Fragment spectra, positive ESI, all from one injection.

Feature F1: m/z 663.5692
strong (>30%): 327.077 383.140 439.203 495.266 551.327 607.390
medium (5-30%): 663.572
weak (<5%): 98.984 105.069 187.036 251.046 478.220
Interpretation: Composition C45H75O3+; not identified further. A better scan would help confirm this. Much of the strong signal is not assigned to this ion. The spectrum may be mixed. It comes off at 9.8 min. Energy setting: 35.

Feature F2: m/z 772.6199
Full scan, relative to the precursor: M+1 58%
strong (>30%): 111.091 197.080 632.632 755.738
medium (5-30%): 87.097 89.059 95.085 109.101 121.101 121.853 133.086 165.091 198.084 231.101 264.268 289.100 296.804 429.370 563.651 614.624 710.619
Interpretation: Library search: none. Formula: undetermined. Small ions: 121.101 C9H13+, 111.091 C6H11N2+, 109.101 C8H13+, 95.085 C7H11+, 89.059 C4H9O2+. Commonly read as 89.059 (polyethylene glycol unit), though other structures fit. It comes off at 9.8 min. Energy setting: 35.

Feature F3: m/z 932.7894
strong (>30%): 158.827 165.091 [C10H13O2+] 227.262 320.959 353.127 385.379 429.372 [C29H49O2+] 615.494 [C39H67O5+] 617.513 [C39H69O5+] 631.494 [C39H67O6+]
medium (5-30%): 95.934 97.859 107.042 121.101 [C9H13+] 122.033 135.116 [C10H15+] 147.995 149.132 [C11H17+] 186.069 461.881
Interpretation: Best ion formula, uncertain: C57H106NO8+. It comes off at 9.8 min. Energy setting: 35.

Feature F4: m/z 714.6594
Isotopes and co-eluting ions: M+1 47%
strong (>30%): 696.649 [C43H86NO5+ loss of H2O]
medium (5-30%): 83.085 [C6H11+] 95.085 [C7H11+] 97.101 [C7H13+] 264.269 [C18H34N+] 265.253 [C18H33O+] 282.279 [C18H36NO+] 296.295 [C19H38NO+] 300.290 [C18H38NO2+] 660.629 [C43H82NO3+ loss of 3 H2O] 678.639 [C43H84NO4+ loss of 2 H2O] 714.660 [C43H88NO6+ (precursor)]
weak (<5%): 81.070 [C6H9+] 121.101 149.132 165.091 [C10H13O2+] 259.169 390.335 418.314 456.406
Interpretation: Tentatively the lipid Cer 43:0;O5 (C43H87NO6, [M+H]+). Estimated probability 0.56. It comes off at 9.8 min. Energy setting: 35.

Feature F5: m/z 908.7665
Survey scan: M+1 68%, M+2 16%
strong (>30%): 176.128 [C8H18NO3+] 194.138 [C8H20NO4+] 195.142 256.094 [C12H16O6+•] 274.105 662.645 [C43H84NO3+] 680.653 [C43H86NO4+] 892.643
medium (5-30%): 98.115 98.984 128.078 133.085 177.112 222.089 [C12H14O4+•] 227.973 239.269 244.871 257.097 275.108 309.190 319.092 319.116 [C17H19O6+] 388.419
Interpretation: Best ion formula, uncertain: C58H102NO6+. Estimated probability 0.54. It comes off at 9.8 min. Energy setting: 35.

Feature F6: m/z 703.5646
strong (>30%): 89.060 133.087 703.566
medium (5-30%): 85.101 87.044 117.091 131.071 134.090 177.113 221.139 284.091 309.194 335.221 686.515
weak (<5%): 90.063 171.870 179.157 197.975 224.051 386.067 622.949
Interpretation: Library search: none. Formula: undetermined. Small ions: 117.091 C6H13O2+, 89.060 C4H9O2+, 87.044 C4H7O2+, 85.101 C6H13+. Commonly read as 89.060 (polyethylene glycol unit), though other structures fit. The spectrum may be mixed. It comes off at 9.8 min. Energy setting: 35.

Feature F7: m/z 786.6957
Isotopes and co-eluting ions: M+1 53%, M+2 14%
strong (>30%): 369.351 [C27H45+] 723.628 [C48H83O4+ loss of C2H9NO]
medium (5-30%): 677.620 [C47H81O2+] 695.633 [C47H83O3+ loss of C3H9NO2] 705.616 [C48H81O3+ loss of C2H11NO2] 741.639 [C48H85O5+ loss of C2H7N]
weak (<5%): 95.085 109.101 147.116 165.090 235.106 289.789 293.173 [C17H25O4+] 427.321 687.615 689.501 747.961 786.697 [C50H92NO5+ (precursor)]
Interpretation: Best ion formula, uncertain: C50H92NO5+. Estimated probability 0.76. It comes off at 9.8 min. Energy setting: 35.

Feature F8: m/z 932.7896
strong (>30%): 95.085 [C7H11+] 132.176 133.085 135.116 [C10H15+] 157.140 165.091 [C10H13O2+] 214.843 298.220 603.531 [C39H71O4+] 615.496 [C39H67O5+] 619.527 [C39H71O5+] 648.782 673.327 713.353
Interpretation: Best ion formula, uncertain: C57H106NO8+. It comes off at 9.9 min. Energy setting: 35.

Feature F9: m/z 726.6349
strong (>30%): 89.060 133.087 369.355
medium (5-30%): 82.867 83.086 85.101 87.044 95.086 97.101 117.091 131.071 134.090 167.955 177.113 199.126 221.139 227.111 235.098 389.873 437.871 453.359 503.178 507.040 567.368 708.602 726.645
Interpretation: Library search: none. Formula: undetermined. Small ions: 117.091 C6H13O2+, 97.101 C7H13+, 95.086 C7H11+, 89.060 C4H9O2+, 87.044 C4H7O2+, 85.101 C6H13+, 83.086 C6H11+. Commonly read as 89.060 (polyethylene glycol unit), though other structures fit. The spectrum may be mixed. It comes off at 9.8 min. Energy setting: 35.

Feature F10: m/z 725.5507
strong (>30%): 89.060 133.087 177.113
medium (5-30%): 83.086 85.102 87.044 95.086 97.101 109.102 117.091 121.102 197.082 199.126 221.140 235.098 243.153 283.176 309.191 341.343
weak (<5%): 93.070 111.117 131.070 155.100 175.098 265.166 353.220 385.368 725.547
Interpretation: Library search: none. Formula: undetermined. Small ions: 97.101 C7H13+, 95.086 C7H11+, 89.060 C4H9O2+, 87.044 C4H7O2+, 85.102 C6H13+, 83.086 C6H11+. Commonly read as 89.060 (polyethylene glycol unit), though other structures fit. The spectrum may be mixed. It comes off at 9.8 min. Energy setting: 35.

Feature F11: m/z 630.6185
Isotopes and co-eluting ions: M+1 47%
strong (>30%): 266.284 [C18H36N+] 614.623
medium (5-30%): 105.070 [C8H9+] 264.268 [C18H34N+] 265.272 284.295 [C18H38NO+]
weak (<5%): 83.085 [C6H11+] 95.085 97.101 [C7H13+] 366.374
Interpretation: Likely formula C42H81NO3 ([M+H-H2O]+, ion C42H80NO2+). Estimated probability 0.73. It comes off at 9.8 min. Energy setting: 35.
Possible structures for C42H79NO2 [M+H]+ (probability): N-(3-hydroxyoctadec-4-en-2-yl)tetracosa-2,4-dienamide, CCCCCCCCCCCCCC=CC(O)C(C)NC(=O)C=CC=CCCCCCCCCCCCCCCCCCCC (6%) | none of these (94%)

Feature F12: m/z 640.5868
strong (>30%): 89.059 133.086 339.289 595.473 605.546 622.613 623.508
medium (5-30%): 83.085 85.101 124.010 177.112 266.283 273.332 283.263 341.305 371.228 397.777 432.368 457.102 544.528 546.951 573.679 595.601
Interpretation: Best ion formula, uncertain: C39H78NO5+. It comes off at 9.8 min. Energy setting: 35.

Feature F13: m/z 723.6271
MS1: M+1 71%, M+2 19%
strong (>30%): 723.628 [C48H83O4+ (precursor)]
medium (5-30%): 83.085 [C6H11+] 95.085 [C7H11+] 97.101 [C7H13+] 147.117 [C11H15+] 211.134 457.334 677.620 [C47H81O2+ loss of CH2O2] 687.604 [C48H79O2+ loss of 2 H2O] 695.639 705.616 [C48H81O3+ loss of H2O]
weak (<5%): 106.024 109.101 [C8H13+] 125.097 [C8H13O+] 133.101 159.117 [C12H15+] 175.112 [C12H15O+] 247.170 264.267 393.313 [C28H41O+] 411.326 [C28H43O2+] 421.311 427.321 [C28H43O3+] 568.164 618.385 660.626
Interpretation: Best ion formula, uncertain: C48H83O4+. A better scan would help confirm this. Estimated probability 0.76. It comes off at 9.8 min. Energy setting: 35.

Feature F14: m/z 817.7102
strong (>30%): 184.073 [C5H15NO4P+]
medium (5-30%): 89.059 389.390 817.722 [C47H98N2O6P+ (precursor)]
weak (<5%): 125.000 [C2H6O4P+] 133.086 177.112
Interpretation: Likely formula C47H97N2O6P ([M+H]+, ion C47H98N2O6P+). Estimated probability 0.85. The spectrum may be mixed. It comes off at 9.8 min. Energy setting: 35.

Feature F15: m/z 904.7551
strong (>30%): 133.086 177.112 385.368 [C27H47N+•] 887.664
medium (5-30%): 95.085 [C7H11+] 103.034 135.059 141.899 165.091 [C10H13O2+] 172.952 213.146 233.020 282.342 297.836 309.989 341.341 [C22H45O2+] 349.353 394.829 450.055 886.711
Interpretation: Best ion formula, uncertain: C55H102NO8+. A better scan would help confirm this. Estimated probability 0.86. It comes off at 9.8 min. Energy setting: 35.

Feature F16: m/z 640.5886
strong (>30%): 89.059 339.289 341.305 605.549
medium (5-30%): 83.085 95.085 109.101 133.086 176.946 216.133 286.954 341.341 352.302 429.763 535.104 622.614 623.508 640.590
Interpretation: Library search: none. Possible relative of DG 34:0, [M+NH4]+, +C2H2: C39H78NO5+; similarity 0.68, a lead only. Formula: undetermined. Losses from the precursor: H2O + NH3 to 605.549. Small ions: 109.101 C8H13+, 95.085 C7H11+, 89.059 C4H9O2+, 83.085 C6H11+. Commonly read as 89.059 (polyethylene glycol unit), though other structures fit. The spectrum may be mixed. It comes off at 9.8 min. Energy setting: 35.

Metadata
Organism: Homo sapiens
Mass spectrometer: Obitrap ID-X Tribrid
Decomposition stage: Skeletonised
Clinical group: deceased body donor
Time: 219 days post-mortem
Material: tibial bone
Method: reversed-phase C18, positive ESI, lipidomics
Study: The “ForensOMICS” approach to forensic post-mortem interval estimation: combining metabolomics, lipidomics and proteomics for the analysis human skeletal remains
